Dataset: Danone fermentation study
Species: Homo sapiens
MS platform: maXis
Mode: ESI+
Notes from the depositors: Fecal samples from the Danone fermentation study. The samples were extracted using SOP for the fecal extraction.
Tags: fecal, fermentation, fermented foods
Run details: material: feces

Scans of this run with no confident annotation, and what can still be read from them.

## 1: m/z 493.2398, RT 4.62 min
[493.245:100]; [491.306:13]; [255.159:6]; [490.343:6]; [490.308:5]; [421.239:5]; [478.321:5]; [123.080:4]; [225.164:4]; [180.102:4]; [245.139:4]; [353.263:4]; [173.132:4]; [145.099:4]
Small ions: 173.132 C13H17+, 123.080 C8H11O+.

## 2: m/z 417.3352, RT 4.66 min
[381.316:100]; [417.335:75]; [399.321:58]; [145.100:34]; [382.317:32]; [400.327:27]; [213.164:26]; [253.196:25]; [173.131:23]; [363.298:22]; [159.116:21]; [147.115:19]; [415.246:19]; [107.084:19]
The ion is C27H45O3+.

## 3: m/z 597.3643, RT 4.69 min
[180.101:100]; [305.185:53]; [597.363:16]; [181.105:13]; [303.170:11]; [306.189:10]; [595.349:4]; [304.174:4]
Likely Stercobilinogen, CCC1C(=O)NC(Cc2[nH]c(Cc3[nH]c(CC4NC(=O)C(C)C4CC)c(C)c3CCC(=O)O)c(CCC(=O)O)c2C)C1C (C33H48N4O6, [M+H]+). Class: Tetrapyrroles and derivatives. Confidence 0.72.
Peak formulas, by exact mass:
- m/z 597.363 precursor
- m/z 305.185 C17H25N2O3+
- m/z 303.170 C17H23N2O3+
- m/z 180.101 C10H14NO2+
Candidates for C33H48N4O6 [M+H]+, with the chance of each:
- 0.72 Stercobilinogen, CCC1C(=O)NC(Cc2[nH]c(Cc3[nH]c(CC4NC(=O)C(C)C4CC)c(C)c3CCC(=O)O)c(CCC(=O)O)c2C)C1C
- 0.28 not listed

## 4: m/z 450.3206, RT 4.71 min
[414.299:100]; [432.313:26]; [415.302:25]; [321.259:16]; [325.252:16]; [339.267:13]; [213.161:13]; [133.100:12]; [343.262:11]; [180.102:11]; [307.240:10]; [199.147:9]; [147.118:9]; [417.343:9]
The ion is C26H44NO5+. Class: Steroids and steroid derivatives. Confidence 1.00.
Peak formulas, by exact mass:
- m/z 414.299 C26H40NO3+
- m/z 343.262 C23H35O2+
- m/z 339.267 C24H35O+
- m/z 325.252 C23H33O+
- m/z 307.240 C23H31+
- m/z 199.147 C15H19+
- m/z 180.102 C10H14NO2+
- m/z 133.100 C10H13+
Candidates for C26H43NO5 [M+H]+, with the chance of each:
- 0.30 glycodeoxycholic acid, CC(CCC(=O)NCC(=O)O)C1CCC2C3CCC4CC(O)CCC4(C)C3CC(O)C12C
- 0.04 CC(CCC(=O)O)C1CCC2C3CCC4CC(O)CC(C(=O)CN)C4(C)C3CC(O)C12C
- 0.66 not listed

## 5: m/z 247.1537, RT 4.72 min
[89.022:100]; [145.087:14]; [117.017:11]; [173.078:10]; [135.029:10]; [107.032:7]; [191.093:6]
C12H23O5+; most likely C12H22O5 as [M+H]+. No structure assigned. A better scan would help confirm this. Confidence 0.93.
Peak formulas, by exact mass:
- m/z 135.029 C4H7O5+
- m/z 117.017 C4H5O4+
- m/z 89.022 C3H5O3+
Candidates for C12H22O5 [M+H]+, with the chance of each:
- 0.17 dibutyl (s)-malate, CCCCOC(=O)CC(O)C(=O)OCCCC
- 0.05 butyl 2-(2-butoxy-2-oxoethoxy)acetate, CCCCOC(=O)COCC(=O)OCCCC
- 0.78 not listed

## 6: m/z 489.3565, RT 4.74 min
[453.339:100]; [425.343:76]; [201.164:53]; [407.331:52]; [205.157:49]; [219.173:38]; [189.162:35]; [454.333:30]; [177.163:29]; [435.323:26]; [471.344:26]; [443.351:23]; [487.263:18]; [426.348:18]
The ion is C30H49O5+. A better scan would help confirm this.

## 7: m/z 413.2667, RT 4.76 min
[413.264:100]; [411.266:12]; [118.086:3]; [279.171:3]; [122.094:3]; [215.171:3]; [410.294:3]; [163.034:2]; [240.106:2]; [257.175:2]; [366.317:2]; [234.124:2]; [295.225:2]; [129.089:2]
Best ion formula, uncertain: C24H38NaO4+. A better scan would help confirm this.

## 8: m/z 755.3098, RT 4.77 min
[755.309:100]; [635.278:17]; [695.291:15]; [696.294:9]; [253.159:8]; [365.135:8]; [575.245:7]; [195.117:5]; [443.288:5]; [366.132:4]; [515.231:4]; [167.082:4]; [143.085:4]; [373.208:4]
Best ion formula, uncertain: C34H52NaO17+. A better scan would help confirm this.

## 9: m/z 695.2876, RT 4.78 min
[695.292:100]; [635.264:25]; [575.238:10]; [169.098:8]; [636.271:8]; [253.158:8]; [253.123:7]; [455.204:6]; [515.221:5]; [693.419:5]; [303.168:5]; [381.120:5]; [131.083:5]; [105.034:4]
Precursor loses C2H4O2 to 635.264, C6H12O6 to 515.221.

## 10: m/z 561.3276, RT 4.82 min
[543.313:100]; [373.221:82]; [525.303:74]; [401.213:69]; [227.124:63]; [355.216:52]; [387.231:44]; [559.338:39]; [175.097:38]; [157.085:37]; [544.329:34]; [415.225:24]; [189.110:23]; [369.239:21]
Best ion formula, uncertain: C28H49O11+. A better scan would help confirm this.

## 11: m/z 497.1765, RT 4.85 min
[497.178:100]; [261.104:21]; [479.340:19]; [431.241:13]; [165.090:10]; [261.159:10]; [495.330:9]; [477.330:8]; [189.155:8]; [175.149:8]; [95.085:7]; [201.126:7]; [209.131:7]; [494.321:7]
Best ion formula, uncertain: C25H30NaO9+. A better scan would help confirm this.

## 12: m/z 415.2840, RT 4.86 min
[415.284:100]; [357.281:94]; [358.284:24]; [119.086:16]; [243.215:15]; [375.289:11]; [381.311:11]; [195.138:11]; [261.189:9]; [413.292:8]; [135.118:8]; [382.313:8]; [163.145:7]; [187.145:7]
Best ion formula, uncertain: C26H39O4+.

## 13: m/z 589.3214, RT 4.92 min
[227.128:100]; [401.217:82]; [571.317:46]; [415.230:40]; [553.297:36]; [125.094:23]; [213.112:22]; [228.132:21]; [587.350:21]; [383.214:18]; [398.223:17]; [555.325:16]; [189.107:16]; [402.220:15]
The ion is C29H49O12+. A better scan would help confirm this.

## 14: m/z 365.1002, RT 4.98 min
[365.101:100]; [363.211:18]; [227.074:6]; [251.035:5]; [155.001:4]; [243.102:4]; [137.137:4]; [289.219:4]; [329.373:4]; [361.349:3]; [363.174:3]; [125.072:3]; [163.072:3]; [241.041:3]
No confident match or formula.

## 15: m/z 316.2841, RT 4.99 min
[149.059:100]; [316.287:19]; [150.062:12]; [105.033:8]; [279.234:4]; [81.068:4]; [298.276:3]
Best ion formula, uncertain: C18H38NO3+. A better scan would help confirm this.

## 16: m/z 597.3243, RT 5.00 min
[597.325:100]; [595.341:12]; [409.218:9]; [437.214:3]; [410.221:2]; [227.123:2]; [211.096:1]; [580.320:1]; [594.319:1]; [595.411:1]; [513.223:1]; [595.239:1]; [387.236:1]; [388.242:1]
The ion is C29H50NaO11+. A better scan would help confirm this.

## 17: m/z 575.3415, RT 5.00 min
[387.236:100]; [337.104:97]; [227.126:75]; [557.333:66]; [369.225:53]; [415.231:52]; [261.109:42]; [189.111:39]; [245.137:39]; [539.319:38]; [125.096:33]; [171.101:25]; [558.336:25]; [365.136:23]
Best ion formula, uncertain: C29H51O11+.
Peak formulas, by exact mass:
- m/z 539.319 C29H47O9+
- m/z 415.231 C21H35O8+
- m/z 387.236 C20H35O7+
- m/z 369.225 C20H33O6+
- m/z 261.109 C15H17O4+
- m/z 245.137 C12H21O5+
- m/z 227.126 C12H19O4+
- m/z 189.111 C9H17O4+
- m/z 171.101 C9H15O3+
- m/z 125.096 C8H13O+

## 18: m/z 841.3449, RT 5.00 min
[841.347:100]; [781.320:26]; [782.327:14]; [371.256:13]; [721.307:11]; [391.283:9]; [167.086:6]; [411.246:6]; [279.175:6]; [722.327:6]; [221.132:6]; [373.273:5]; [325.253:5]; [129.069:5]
Best ion formula, uncertain: C38H58NaO19+. A better scan would help confirm this. Confidence 0.78.
Peak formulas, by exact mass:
- m/z 841.347 precursor
- m/z 782.327 C36H55NaO17+•
- m/z 781.320 C36H54NaO17+
- m/z 391.283 C24H39O4+
- m/z 373.273 C24H37O3+
- m/z 371.256 C24H35O3+
- m/z 221.132 C17H17+
- m/z 129.069 C10H9+

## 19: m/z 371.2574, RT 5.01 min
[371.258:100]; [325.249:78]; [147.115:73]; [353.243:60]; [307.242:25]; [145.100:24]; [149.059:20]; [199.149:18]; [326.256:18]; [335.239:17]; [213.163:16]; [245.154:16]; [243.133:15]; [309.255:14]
The ion is C24H35O3+. A better scan would help confirm this.

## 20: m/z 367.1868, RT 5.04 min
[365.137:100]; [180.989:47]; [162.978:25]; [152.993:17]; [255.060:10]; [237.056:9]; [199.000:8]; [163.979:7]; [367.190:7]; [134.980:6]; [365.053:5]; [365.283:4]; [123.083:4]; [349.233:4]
Best ion formula, uncertain: C16H32O7P+. A better scan would help confirm this. Some main peaks are unassigned, so the spectrum may be mixed.

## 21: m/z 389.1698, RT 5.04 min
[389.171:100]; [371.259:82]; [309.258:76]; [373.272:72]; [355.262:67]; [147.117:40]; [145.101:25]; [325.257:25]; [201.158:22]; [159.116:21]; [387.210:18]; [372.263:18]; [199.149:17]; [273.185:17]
Small ions: 159.116 C12H15+, 147.117 C11H15+, 145.101 C11H13+.

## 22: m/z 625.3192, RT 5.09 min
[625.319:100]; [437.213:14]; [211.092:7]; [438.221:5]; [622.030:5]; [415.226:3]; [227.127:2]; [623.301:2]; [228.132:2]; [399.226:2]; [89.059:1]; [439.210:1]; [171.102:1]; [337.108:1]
Best ion formula, uncertain: C30H50NaO12+. A better scan would help confirm this. Confidence 0.80.
Peak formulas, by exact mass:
- m/z 625.319 precursor
- m/z 337.108 C11H22NaO10+
- m/z 227.127 C12H19O4+
- m/z 211.092 C9H16NaO4+
- m/z 89.059 C4H9O2+
Candidates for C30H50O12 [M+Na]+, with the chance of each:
- 0.14 CC(CC(=O)O)OC1OC(COC(=O)C(C)(C)C)C(OC(=O)C(C)(C)C)C(OC(=O)C(C)(C)C)C1OC(=O)C(C)(C)C
- 0.86 not listed

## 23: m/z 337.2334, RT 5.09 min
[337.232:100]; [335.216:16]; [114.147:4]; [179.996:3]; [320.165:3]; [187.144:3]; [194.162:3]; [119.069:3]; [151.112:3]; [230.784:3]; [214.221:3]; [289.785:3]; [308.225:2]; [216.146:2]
Best ion formula, uncertain: C18H34NaO4+. A better scan would help confirm this.

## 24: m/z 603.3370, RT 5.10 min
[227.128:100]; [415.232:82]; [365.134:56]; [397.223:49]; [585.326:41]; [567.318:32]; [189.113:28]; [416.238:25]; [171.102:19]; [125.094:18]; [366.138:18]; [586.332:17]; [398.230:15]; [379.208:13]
The ion is C30H51O12+. A better scan would help confirm this.

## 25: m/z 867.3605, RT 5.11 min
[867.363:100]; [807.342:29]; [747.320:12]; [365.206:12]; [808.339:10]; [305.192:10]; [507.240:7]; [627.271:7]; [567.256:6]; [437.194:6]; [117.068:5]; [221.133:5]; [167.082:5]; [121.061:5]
Best ion formula, uncertain: C40H60NaO19+. A better scan would help confirm this. Confidence 0.71.
Peak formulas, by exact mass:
- m/z 867.363 precursor
- m/z 807.342 C40H55O17+
- m/z 627.271 C32H44NaO11+
- m/z 567.256 C30H40NaO9+
- m/z 437.194 C26H29O6+
- m/z 365.206 C22H30NaO3+
- m/z 121.061 C6H10NaO+

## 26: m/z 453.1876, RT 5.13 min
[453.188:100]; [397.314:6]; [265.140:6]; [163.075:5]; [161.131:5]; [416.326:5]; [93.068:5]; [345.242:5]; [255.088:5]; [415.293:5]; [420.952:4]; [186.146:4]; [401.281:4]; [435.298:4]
Best ion formula, uncertain: C24H30NaO7+. Another ion of the same compound would help confirm this.

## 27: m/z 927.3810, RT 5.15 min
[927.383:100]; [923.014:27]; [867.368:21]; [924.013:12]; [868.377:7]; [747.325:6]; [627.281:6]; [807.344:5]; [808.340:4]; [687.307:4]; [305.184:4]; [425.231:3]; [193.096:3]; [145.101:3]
Small ions: 145.101 C11H13+.

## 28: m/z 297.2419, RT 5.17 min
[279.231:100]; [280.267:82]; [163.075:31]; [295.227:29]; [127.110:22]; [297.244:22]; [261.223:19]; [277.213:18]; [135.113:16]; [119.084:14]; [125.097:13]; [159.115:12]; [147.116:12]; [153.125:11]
The ion is C18H33O3+.

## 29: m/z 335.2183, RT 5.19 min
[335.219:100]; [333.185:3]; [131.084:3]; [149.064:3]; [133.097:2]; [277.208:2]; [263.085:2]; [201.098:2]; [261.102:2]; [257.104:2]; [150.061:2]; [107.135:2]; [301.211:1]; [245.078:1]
Best ion formula, uncertain: C18H32NaO4+. A better scan would help confirm this.
